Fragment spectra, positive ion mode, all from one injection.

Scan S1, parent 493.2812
98.0964|11 C6H12N+
100.0757|7 C5H10NO+
112.1121|7 C7H14N+
119.0491|12 C8H7O+
120.0573|8 C8H8O+•
155.1179|26 C8H15N2O+
214.1914|7 C11H24N3O+
229.2023|13 C11H25N4O+
251.0700|17 C16H11O3+
265.0856|42 C17H13O3+
266.0888|9
322.1432|6 C20H20NO3+
464.2542|8 C27H34N3O4+ (loss of CH3N)
493.2807|100 precursor
ID: [M+H]+ of C28H36N4O4; a weak lead is O=C1C2c3cc(ccc3OC2c2ccc(O)cc2)C2CC(O)=NCCCN1CCCCNCCCN2 or something close to it. Likely class: 2-arylbenzofuran flavonoids. (p = 0.52). tR 128 s.
Candidates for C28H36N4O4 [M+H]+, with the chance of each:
  O=C1C2c3cc(ccc3OC2c2ccc(O)cc2)C2CC(O)=NCCCN1CCCCNCCCN2, p=35%
  O=C1CC2NCCCNCCCCN(CCCN1)C(=O)C=Cc1ccc(O)c(c1)Oc1ccc2cc1, p=12%
  O=C1CC2NCCCNCCCCN(CCCN1)C(=O)C1c3c(cccc32)OC1c1ccc(O)cc1, p=11%
  O=C1CC2NCCCCNCCCN(CCCN1)C(=O)C1c3cc2ccc3OC1c1ccc(O)cc1, p=6%
  other, p=36%

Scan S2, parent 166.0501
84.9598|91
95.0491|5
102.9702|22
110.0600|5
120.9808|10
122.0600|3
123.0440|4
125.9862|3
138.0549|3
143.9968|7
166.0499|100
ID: Composition C8H8NO3+; not identified further. Possibly formed in the source. Some main peaks are unassigned, so the spectrum may be mixed. tR 145 s.

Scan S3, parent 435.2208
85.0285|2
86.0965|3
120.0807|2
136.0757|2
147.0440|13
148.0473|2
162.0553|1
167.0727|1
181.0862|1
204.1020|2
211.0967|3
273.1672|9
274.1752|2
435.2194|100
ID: Neutral losses: C6H10O5 to 273.1672. Low-mass fragments fit 120.0807 C8H10N+, 86.0965 C5H12N+, 85.0285 C4H5O2+. Often a marker: 120.0807 (phenylalanine immonium), 86.0965 (leucine or isoleucine immonium); isomers are possible. tR 132 s.

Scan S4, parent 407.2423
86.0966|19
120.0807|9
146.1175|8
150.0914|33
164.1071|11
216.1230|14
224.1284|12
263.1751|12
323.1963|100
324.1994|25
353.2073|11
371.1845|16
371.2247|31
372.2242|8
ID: Low-mass fragments fit 120.0807 C8H10N+, 86.0966 C5H12N+. Often a marker: 86.0966 (leucine or isoleucine immonium); isomers are possible. tR 136 s.

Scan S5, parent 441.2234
120.0808|25 C8H10N+
150.0915|36 C9H12NO+
162.0554|18 C9H8NO2+
180.1019|38 C10H14NO2+
182.1177|15 C10H16NO2+
198.0944|13
198.1153|12 C13H14N2+•
216.1232|36 C10H18NO4+
279.1701|14 C15H23N2O3+
357.1812|100 C20H25N2O4+ (loss of CH8O4)
358.1844|29
387.1913|18 C21H27N2O5+ (loss of 3 H2O)
405.2021|39 C21H29N2O6+ (loss of 2 H2O)
406.2043|12
ID: C21H33N2O8+; most likely C21H32N2O8 as [M+H]+. No structure assigned. (p = 0.79). tR 139 s.
Candidates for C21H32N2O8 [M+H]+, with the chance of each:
  COC(=O)C(Cc1ccccc1)NC(=O)C(NCC(=O)C(O)C(O)C(O)CO)C(C)C (in silico), p=11%
  COC(=O)C(Cc1ccccc1)NC(=O)C(NCC1(O)OCC(O)C(O)C1O)C(C)C (in silico), p=6%
  other, p=83%

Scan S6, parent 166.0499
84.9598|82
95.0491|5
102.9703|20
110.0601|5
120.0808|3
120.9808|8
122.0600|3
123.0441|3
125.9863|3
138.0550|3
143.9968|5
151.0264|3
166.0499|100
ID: Likely calcium adduct ion: CaC2H12N3O3+. (p = 0.59). tR 133 s.

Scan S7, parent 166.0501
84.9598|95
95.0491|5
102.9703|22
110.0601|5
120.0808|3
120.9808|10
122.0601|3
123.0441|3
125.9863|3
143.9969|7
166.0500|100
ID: Likely calcium adduct ion: CaC2H12N3O3+. (p = 0.59). tR 139 s.

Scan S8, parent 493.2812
84.0809|12 C5H10N+
86.0966|18 C5H12N+
112.1122|49 C7H14N+
119.0492|15 C8H7O+
129.1387|70 C7H17N2+
147.0442|65 C9H7O2+
155.1179|23 C8H15N2O+
203.1181|16 C12H15N2O+
204.1022|74 C12H14NO2+
251.0703|12 C16H11O3+
265.0860|37 C17H13O3+
275.1753|44 C16H23N2O2+
349.2595|24
493.2810|100 precursor
ID: [M+H]+ of C28H36N4O4; a weak lead is O=C1C2c3cc(ccc3OC2c2ccc(O)cc2)C2CC(O)=NCCCN1CCCCNCCCN2 or something close to it. Likely class: 2-arylbenzofuran flavonoids. This scan alone may not settle the call. (p = 0.51). tR 140 s.
Candidates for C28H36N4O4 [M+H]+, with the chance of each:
  O=C1C2c3cc(ccc3OC2c2ccc(O)cc2)C2CC(O)=NCCCN1CCCCNCCCN2, p=30%
  O=C1CC2NCCCCNCCCN(CCCN1)C(=O)C1c3cc2ccc3OC1c1ccc(O)cc1, p=7%
  O=C1CC2NCCCNCCCCN(CCCN1)C(=O)C=Cc1ccc(O)c(c1)Oc1ccc2cc1, p=6%
  O=C1CC2NCCCNCCCCN(CCCN1)C(=O)C1c3c(cccc32)OC1c1ccc(O)cc1, p=5%
  other, p=52%

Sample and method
Organism or sample type: Zea mays
Mass spectrometer: Q-Exactive
Preparation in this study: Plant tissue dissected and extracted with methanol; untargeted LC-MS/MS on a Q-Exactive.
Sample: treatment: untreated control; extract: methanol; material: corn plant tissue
Data set: Corn-Bacillus Interaction V
Tags: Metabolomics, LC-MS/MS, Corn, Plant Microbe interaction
